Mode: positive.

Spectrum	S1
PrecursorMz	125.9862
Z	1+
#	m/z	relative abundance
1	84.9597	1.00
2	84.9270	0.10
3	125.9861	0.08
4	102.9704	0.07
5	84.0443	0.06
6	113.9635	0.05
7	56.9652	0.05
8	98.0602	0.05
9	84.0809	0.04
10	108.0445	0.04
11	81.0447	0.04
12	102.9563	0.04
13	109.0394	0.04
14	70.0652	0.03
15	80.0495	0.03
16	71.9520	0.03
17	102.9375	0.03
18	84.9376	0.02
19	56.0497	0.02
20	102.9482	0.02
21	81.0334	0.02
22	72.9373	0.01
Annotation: Probably not a sample metabolite as such: calcium adduct ion, CaC3H4NO2+. (p = 0.65). RT 5.9 min.

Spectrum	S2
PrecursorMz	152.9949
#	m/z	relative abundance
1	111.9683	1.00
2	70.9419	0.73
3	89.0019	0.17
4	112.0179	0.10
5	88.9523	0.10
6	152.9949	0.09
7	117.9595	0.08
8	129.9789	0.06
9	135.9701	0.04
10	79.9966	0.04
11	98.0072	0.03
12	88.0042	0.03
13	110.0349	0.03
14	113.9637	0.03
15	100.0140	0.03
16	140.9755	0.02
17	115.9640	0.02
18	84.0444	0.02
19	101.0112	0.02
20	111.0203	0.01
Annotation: Likely inorganic or metal-containing ion. (p = 0.80). RT 5.9 min.

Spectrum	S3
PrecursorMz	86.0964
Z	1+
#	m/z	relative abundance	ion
1	86.0964	1.00	precursor
2	69.0700	0.11	C5H9+ loss of NH3
3	69.0336	0.07
4	58.0654	0.03	C3H8N+ loss of C2H4
5	57.0576	0.02
6	68.0496	0.01
7	53.0026	0.01
8	56.0497	0.01	C3H6N+ loss of C2H6
Annotation: C5H12N+; most likely C5H11N as [M+H]+. No structure assigned. (p = 0.80). RT 5.9 min.
Chance of each structure for C5H11N [M+H]+: pentan-2-imine, CCCC(C)=N (7%); Piperidine, C1CCNCC1 (7%); something else (86%)

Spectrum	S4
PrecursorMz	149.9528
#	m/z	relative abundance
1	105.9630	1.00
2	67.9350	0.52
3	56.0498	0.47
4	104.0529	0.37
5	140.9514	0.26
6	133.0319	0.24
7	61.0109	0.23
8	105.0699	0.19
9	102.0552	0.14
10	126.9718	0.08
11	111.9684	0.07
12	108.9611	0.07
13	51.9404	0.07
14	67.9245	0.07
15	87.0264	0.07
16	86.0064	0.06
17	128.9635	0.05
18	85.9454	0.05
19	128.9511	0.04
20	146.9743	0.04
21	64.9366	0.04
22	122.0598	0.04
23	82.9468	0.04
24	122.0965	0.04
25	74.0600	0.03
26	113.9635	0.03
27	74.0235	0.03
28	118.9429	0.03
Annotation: Mass differences fit CO2 to 105.9630. No confident formula. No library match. RT 6.0 min.

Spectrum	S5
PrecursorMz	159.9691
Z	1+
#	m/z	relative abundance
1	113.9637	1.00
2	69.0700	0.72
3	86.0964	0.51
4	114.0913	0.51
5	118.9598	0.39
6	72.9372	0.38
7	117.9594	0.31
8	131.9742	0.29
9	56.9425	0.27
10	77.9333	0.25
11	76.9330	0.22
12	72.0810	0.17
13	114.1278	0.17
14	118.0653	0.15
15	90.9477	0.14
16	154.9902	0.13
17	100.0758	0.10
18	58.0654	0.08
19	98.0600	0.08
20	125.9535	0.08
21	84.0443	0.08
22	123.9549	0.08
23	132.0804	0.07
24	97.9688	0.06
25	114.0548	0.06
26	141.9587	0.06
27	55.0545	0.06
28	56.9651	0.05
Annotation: Probably not a sample metabolite as such: iron adduct ion, FeC3H6NO3+. (p = 0.97). RT 6.0 min.

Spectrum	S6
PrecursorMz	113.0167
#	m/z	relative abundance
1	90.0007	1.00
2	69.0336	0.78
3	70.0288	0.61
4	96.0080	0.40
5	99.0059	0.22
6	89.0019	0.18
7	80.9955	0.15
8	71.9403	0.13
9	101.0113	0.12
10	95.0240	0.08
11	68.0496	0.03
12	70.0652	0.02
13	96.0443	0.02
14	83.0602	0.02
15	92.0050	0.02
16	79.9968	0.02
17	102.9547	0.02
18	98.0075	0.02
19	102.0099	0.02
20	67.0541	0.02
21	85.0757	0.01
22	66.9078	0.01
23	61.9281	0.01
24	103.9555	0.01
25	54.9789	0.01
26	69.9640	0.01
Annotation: No confident formula. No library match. RT 6.0 min.

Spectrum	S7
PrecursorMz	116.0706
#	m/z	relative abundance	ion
1	70.0652	1.00	C4H8N+ pyrrolinium (proline/pyrrolidine immonium)
2	92.9990	0.50
3	83.9937	0.33
4	116.0706	0.21	precursor
5	74.9378	0.08
6	92.9482	0.02
Annotation: [M+H]+ of C5H9NO2, probably Proline, O=C(O)C1CCCN1. (p = 0.74). RT 6.0 min.
Chance of each structure for C5H9NO2 [M+H]+: Proline, O=C(O)C1CCCN1 (74%); 2-(prop-1-enylamino)acetic acid, CC=CNCC(=O)O (5%); 2-iminopentanoic acid, CCCC(=N)C(=O)O (4%); something else (17%)

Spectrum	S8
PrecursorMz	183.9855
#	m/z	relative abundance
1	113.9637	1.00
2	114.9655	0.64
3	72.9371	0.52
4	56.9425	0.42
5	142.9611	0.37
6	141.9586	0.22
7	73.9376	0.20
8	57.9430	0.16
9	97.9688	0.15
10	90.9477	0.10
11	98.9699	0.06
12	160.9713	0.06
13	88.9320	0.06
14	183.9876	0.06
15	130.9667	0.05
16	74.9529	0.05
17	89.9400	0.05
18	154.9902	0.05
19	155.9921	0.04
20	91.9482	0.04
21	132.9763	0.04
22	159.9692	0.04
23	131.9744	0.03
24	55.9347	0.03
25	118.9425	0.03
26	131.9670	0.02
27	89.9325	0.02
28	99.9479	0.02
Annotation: Likely inorganic or metal-containing ion. (p = 0.80). RT 6.0 min.

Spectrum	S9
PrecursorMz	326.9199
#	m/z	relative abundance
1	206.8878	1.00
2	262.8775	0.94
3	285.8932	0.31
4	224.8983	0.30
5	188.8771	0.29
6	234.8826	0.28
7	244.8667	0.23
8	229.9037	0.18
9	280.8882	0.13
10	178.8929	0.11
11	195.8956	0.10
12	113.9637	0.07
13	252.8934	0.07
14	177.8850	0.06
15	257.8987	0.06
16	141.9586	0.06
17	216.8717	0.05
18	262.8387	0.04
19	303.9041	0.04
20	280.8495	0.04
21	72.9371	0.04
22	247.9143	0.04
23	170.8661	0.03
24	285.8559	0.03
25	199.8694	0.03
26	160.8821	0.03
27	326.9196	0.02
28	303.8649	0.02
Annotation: Likely inorganic or metal-containing ion. (p = 0.80). RT 6.0 min.

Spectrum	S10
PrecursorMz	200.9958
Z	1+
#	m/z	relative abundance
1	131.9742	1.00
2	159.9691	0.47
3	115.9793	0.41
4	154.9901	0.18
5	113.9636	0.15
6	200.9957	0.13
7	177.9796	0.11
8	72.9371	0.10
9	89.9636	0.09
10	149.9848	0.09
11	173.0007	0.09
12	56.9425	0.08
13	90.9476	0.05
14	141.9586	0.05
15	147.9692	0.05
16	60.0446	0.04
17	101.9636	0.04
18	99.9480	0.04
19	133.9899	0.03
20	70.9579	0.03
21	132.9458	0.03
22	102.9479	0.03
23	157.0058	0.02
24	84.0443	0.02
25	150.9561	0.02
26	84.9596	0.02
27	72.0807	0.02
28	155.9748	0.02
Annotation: Likely inorganic or metal-containing ion. (p = 0.80). RT 6.0 min.

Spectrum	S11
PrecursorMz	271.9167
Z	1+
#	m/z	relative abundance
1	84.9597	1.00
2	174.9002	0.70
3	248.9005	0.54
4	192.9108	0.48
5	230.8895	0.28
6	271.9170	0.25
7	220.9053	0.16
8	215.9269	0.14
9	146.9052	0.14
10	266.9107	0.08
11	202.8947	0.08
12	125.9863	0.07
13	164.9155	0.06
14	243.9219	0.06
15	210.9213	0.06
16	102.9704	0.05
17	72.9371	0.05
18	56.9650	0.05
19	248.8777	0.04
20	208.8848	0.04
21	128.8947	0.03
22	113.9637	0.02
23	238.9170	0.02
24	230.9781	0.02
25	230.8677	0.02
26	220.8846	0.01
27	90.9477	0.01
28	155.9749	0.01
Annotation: Likely inorganic or metal-containing ion. (p = 0.80). RT 6.0 min.

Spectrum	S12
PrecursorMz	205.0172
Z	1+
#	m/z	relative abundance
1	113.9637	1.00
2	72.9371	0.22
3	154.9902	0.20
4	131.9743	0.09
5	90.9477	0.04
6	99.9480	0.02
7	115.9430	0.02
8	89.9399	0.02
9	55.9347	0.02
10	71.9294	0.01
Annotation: Likely inorganic or metal-containing ion. (p = 0.80). RT 6.1 min.

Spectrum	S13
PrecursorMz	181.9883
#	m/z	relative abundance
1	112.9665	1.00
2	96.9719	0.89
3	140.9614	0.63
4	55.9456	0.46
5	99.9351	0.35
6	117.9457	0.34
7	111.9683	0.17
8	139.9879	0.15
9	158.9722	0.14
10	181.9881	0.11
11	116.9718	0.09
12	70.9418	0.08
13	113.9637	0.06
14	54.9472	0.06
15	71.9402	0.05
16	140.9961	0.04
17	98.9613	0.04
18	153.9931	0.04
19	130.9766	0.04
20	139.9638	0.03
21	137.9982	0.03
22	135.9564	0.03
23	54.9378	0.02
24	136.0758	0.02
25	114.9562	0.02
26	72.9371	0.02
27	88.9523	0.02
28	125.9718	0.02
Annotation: Likely inorganic or metal-containing ion. (p = 0.80). RT 6.1 min.

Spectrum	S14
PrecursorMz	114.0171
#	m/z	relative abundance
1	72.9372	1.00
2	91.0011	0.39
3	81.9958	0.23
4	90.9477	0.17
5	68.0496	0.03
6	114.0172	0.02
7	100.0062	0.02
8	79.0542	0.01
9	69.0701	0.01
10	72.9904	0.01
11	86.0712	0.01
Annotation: Likely inorganic or metal-containing ion. This scan alone may not settle the call. (p = 0.74). RT 6.1 min.

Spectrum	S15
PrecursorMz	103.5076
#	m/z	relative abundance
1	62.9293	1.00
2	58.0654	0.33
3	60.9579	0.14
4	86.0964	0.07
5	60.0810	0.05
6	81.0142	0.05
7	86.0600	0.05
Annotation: No confident formula. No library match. RT 6.1 min.

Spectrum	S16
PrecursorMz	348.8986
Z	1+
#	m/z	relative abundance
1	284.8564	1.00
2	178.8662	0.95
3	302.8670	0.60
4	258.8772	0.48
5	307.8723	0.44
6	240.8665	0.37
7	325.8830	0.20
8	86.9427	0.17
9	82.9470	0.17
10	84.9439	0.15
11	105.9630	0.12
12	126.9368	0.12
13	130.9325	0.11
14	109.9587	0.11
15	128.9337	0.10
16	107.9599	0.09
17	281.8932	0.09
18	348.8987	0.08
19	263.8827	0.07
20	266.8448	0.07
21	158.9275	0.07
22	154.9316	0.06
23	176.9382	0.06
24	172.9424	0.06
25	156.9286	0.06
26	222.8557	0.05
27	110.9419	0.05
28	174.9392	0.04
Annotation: Likely inorganic or metal-containing ion. (p = 0.80). RT 6.1 min.

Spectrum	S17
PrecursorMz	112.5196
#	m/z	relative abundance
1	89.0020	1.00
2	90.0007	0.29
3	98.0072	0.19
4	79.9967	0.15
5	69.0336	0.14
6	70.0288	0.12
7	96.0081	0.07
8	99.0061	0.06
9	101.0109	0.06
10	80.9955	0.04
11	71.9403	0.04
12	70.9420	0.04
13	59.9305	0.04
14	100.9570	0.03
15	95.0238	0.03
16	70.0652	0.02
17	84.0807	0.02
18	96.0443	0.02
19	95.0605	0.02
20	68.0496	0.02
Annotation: No confident formula. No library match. RT 6.1 min.

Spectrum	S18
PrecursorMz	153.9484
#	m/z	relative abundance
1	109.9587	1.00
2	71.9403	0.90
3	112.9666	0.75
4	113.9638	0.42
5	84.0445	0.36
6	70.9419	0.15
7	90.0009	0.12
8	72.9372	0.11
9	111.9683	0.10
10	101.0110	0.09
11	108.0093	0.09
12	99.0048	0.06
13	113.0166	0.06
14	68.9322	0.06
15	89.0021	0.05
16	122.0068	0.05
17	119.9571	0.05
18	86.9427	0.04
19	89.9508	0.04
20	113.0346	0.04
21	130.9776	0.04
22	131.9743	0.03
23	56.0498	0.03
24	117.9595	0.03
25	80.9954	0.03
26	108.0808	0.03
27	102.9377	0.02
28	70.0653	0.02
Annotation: Likely inorganic or metal-containing ion. (p = 0.65). RT 6.1 min.

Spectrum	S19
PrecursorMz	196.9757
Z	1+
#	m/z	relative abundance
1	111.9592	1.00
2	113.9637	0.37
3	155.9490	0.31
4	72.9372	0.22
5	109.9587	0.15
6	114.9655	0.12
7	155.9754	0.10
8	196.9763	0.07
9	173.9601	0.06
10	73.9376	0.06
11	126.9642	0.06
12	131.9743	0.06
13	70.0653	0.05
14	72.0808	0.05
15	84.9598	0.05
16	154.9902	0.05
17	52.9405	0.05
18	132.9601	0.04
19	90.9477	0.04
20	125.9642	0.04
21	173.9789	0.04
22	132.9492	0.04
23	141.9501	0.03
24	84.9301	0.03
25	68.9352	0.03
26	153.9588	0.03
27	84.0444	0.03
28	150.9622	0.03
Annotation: Likely inorganic or metal-containing ion. (p = 0.80). RT 6.1 min.

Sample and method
Instrument: Q Exactive
Study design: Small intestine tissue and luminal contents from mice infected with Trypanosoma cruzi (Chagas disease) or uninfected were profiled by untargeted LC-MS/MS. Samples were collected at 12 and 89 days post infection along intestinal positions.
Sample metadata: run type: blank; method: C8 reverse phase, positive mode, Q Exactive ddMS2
Data set: Mice GIMap Small-Intestine Positive
